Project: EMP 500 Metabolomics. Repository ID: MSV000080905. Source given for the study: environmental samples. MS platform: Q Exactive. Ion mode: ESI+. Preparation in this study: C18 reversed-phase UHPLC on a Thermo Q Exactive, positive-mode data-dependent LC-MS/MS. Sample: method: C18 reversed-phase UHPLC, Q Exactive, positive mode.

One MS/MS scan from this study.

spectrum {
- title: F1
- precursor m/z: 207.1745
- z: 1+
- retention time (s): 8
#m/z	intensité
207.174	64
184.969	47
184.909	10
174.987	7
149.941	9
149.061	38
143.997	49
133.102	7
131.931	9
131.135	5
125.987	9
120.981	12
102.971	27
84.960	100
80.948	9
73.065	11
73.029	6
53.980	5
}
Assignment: Tentative composition C14H23O+. The call may need more than this one scan. Much of the strong signal is not assigned to this ion.
